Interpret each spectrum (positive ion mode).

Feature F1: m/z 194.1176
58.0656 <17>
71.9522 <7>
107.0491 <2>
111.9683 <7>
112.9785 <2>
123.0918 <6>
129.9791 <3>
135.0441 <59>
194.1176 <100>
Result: Tentatively (4-carboxyphenyl)methyl-trimethylazanium, C[N+](C)(C)Cc1ccc(C(=O)O)cc1 or a related isomer (C11H16NO2, [M]+). Confidence 0.52. RT = 2.6 min.
Peak assignments: m/z 194.1176 C11H16NO2+ (precursor); m/z 135.0441 C8H7O2+ loss of C3H9N; m/z 107.0491 C7H7O+ loss of C4H9NO; m/z 58.0656 C3H8N+
Structure candidates for C11H16NO2 [M]+, most likely first: (4-carboxyphenyl)methyl-trimethylazanium, C[N+](C)(C)Cc1ccc(C(=O)O)cc1, p=0.47; (3-carboxyphenyl)methyl-trimethylazanium, C[N+](C)(C)Cc1cccc(C(=O)O)c1, p=0.06; not listed, p=0.47

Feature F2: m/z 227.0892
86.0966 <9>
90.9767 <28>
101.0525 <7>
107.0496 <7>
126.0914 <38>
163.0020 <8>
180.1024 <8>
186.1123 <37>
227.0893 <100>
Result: No confident formula. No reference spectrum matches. RT = 2.6 min

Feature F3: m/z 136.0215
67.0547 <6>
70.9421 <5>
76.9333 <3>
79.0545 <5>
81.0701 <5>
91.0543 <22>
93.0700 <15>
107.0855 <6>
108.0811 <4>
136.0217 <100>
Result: Best ion formula, uncertain: C7H6NS+. This scan alone may not settle the call. RT = 2.6 min

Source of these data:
Organism or sample type: Rattus norvegicus
Acquired on: Q Exactive
Preparation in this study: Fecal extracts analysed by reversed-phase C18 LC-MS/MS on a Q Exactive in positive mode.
Treatment: prebiotic diet
Material: feces
Setting: chronic disruption of rhythms
Study: ONR Primary - Rat - fecal
Repository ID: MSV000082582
